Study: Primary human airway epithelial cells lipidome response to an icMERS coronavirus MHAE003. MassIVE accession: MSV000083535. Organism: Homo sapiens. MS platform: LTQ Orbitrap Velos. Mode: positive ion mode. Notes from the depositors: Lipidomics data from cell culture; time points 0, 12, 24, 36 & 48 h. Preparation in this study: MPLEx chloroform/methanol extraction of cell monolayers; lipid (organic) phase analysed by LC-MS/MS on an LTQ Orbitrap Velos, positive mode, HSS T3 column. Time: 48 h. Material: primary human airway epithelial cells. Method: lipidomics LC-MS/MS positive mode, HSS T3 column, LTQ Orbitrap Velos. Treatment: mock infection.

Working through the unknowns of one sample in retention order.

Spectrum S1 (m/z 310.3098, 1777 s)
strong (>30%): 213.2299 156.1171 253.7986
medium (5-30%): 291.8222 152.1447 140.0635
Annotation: Best ion formula, uncertain: C20H40NO+. Some main peaks are unassigned, so the spectrum may be mixed.

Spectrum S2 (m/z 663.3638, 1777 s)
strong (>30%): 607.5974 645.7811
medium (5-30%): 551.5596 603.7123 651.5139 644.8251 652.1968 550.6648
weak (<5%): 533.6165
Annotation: Best ion formula, uncertain: C41H52NaO6+. Another ion of the same compound would help confirm this.

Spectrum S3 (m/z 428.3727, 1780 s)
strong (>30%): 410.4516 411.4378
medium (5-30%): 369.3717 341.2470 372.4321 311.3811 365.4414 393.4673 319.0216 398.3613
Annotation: Best ion formula, uncertain: C25H50NO4+. Some main peaks are unassigned, so the spectrum may be mixed.

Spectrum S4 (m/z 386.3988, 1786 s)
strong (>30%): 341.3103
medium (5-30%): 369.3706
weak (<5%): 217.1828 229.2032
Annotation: Composition C24H52NO2+; not identified further. Some main peaks are unassigned, so the spectrum may be mixed.

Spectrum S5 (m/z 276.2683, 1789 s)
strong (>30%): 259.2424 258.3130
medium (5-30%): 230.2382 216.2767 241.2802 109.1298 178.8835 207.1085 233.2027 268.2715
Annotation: Composition C19H34N+; not identified further. Some main peaks are unassigned, so the spectrum may be mixed.

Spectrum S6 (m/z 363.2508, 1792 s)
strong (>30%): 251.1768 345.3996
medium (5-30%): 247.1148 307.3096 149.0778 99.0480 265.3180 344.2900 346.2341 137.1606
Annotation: Composition C20H36NaO4+; not identified further. This scan alone may not settle the call.

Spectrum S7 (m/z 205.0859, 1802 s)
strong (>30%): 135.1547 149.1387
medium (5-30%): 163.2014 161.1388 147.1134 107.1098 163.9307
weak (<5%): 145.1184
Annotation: Best ion formula, uncertain: C12H13O3+. This scan alone may not settle the call. Some main peaks are unassigned, so the spectrum may be mixed.

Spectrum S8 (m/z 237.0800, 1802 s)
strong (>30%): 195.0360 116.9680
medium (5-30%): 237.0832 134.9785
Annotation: Reads as calcium adduct ion (CaC8H21O3S+).

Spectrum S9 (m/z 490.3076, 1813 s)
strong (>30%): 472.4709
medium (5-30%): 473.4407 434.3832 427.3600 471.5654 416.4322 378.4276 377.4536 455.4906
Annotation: Best ion formula, uncertain: C28H45NO4P+. Another ion of the same compound would help confirm this. Some main peaks are unassigned, so the spectrum may be mixed.

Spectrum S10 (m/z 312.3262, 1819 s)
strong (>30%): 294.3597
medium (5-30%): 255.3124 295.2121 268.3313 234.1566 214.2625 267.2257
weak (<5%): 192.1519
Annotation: Composition C20H42NO+; not identified further. This scan alone may not settle the call. Some main peaks are unassigned, so the spectrum may be mixed.

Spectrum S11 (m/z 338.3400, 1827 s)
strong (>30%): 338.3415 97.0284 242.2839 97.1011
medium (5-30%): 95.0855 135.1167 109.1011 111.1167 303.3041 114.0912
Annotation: Best ion formula, uncertain: C22H44NO+.
Assigned peaks: 338.3415 = precursor; 303.3041 = C22H39+ loss of H2O + NH3; 242.2839 = C16H36N+ loss of C6H8O; 135.1167 = C10H15+; 114.0912 = C6H12NO+; 111.1167 = C8H15+; 109.1011 = C8H13+; 97.1011 = C7H13+; 95.0855 = C7H11+

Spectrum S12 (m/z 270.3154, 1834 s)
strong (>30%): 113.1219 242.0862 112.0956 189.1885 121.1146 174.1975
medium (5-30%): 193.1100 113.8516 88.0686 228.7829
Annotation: Composition C18H40N+; not identified further. Some main peaks are unassigned, so the spectrum may be mixed.

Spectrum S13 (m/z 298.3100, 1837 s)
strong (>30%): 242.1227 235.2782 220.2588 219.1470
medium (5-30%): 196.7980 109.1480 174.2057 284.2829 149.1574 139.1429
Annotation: Composition C19H40NO+; not identified further. Some main peaks are unassigned, so the spectrum may be mixed.

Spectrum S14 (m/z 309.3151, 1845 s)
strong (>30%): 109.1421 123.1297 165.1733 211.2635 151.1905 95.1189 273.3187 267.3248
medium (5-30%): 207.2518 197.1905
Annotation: Composition C21H41O+; not identified further. This scan alone may not settle the call. Some main peaks are unassigned, so the spectrum may be mixed.

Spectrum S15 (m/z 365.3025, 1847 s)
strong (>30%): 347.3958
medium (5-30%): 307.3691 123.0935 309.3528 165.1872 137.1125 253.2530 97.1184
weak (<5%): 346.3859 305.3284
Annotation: Best ion formula, uncertain: C23H41O3+. This scan alone may not settle the call. Some main peaks are unassigned, so the spectrum may be mixed.

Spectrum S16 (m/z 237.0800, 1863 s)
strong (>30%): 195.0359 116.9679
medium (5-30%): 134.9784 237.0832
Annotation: Reads as calcium adduct ion (CaC8H21O3S+).

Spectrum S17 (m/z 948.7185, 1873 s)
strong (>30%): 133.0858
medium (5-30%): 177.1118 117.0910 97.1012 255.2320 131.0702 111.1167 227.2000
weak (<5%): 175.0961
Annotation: Tentatively CCCCCCCCCCCCCCCCCCOCCOCCOCCOCCOCCOCCOCCOCCOCCOCCOCCOCCOCCOCCOCCO or a related isomer (C48H98O16, [M+NH4]+). Class: Organooxygen compounds.
Candidates for C48H98O16 [M+NH4]+, with the chance of each: CCCCCCCCCCCCCCCCCCOCCOCCOCCOCCOCCOCCOCCOCCOCCOCCOCCOCCOCCOCCOCCO, p=0.61; something else, p=0.39
Assigned peaks: 255.2320 = C16H31O2+; 227.2000 = C14H27O2+; 177.1118 = C8H17O4+; 175.0961 = C8H15O4+; 133.0858 = C6H13O3+; 131.0702 = C6H11O3+; 117.0910 = C6H13O2+; 111.1167 = C8H15+; 97.1012 = C7H13+

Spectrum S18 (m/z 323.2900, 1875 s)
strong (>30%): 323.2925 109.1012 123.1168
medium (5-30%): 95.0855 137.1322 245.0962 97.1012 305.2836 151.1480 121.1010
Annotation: Small ions: 123.1168 C9H15+, 121.1010 C9H13+, 109.1012 C8H13+, 97.1012 C7H13+, 95.0855 C7H11+.

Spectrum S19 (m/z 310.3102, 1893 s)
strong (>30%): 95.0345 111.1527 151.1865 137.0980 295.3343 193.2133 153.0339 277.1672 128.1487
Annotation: Best ion formula, uncertain: C20H40NO+. Some main peaks are unassigned, so the spectrum may be mixed.

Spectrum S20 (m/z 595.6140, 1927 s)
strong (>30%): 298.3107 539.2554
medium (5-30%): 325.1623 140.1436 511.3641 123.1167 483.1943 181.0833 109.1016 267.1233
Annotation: Best ion formula, uncertain: C38H79N2O2+. This scan alone may not settle the call.
Assigned peaks: 298.3107 = C19H40NO+; 140.1436 = C9H18N+; 123.1167 = C9H15+; 109.1016 = C8H13+

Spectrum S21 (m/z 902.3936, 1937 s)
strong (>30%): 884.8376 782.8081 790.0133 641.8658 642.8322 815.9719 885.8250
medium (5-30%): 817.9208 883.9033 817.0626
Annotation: Best ion formula, uncertain: C53H62NO8P2+. Another ion of the same compound would help confirm this. Some main peaks are unassigned, so the spectrum may be mixed.

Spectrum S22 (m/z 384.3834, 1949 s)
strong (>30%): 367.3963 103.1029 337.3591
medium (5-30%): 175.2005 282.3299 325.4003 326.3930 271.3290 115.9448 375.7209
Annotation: Best ion formula, uncertain: C24H50NO2+. Some main peaks are unassigned, so the spectrum may be mixed.

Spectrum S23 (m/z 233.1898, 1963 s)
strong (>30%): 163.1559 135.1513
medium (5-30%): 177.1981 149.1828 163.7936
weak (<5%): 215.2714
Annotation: Composition C16H25O+; not identified further. This scan alone may not settle the call. Some main peaks are unassigned, so the spectrum may be mixed.

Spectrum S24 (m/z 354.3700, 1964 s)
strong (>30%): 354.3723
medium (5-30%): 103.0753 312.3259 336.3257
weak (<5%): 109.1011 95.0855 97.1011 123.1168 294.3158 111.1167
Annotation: Best ion formula, uncertain: C23H48NO+.

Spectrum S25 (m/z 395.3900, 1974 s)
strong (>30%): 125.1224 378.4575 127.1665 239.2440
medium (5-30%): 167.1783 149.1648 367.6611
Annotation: Composition C26H51O2+; not identified further. This scan alone may not settle the call. Some main peaks are unassigned, so the spectrum may be mixed.

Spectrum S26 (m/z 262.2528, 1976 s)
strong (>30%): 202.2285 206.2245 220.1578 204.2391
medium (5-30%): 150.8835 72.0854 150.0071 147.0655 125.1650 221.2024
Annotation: Best ion formula, uncertain: C18H32N+. This scan alone may not settle the call. Some main peaks are unassigned, so the spectrum may be mixed.

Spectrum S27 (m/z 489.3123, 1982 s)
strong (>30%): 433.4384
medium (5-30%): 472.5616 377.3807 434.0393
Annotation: Composition C29H46O4P+; not identified further. This scan alone may not settle the call. Some main peaks are unassigned, so the spectrum may be mixed.

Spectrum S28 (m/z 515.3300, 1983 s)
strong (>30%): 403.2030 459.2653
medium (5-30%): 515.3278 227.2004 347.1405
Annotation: Best ion formula, uncertain: C31H48O4P+.
Assigned peaks: 515.3278 = precursor; 459.2653 = C27H40O4P+ loss of C4H8; 403.2030 = C23H32O4P+; 347.1405 = C19H24O4P+

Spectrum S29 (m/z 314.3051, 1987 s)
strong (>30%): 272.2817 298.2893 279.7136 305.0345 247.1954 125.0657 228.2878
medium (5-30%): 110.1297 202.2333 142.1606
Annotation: Composition C19H40NO2+; not identified further. Some main peaks are unassigned, so the spectrum may be mixed.

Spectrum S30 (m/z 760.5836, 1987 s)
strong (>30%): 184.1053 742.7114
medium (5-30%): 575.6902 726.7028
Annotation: Best ion formula, uncertain: C42H83NO8P+. This scan alone may not settle the call. Some main peaks are unassigned, so the spectrum may be mixed.

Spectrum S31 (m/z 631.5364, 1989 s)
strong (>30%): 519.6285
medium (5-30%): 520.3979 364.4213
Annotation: Reads as inorganic or metal-containing ion. This scan alone may not settle the call.

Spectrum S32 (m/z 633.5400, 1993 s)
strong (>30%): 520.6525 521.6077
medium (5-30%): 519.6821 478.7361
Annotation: Reads as inorganic or metal-containing ion.

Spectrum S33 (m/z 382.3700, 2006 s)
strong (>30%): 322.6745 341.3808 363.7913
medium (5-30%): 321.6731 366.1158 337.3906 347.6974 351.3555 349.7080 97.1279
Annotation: Best ion formula, uncertain: C24H48NO2+. This scan alone may not settle the call. Some main peaks are unassigned, so the spectrum may be mixed.

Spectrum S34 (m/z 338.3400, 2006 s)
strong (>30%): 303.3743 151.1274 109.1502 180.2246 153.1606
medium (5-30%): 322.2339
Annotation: Best ion formula, uncertain: C22H44NO+. This scan alone may not settle the call. Some main peaks are unassigned, so the spectrum may be mixed.
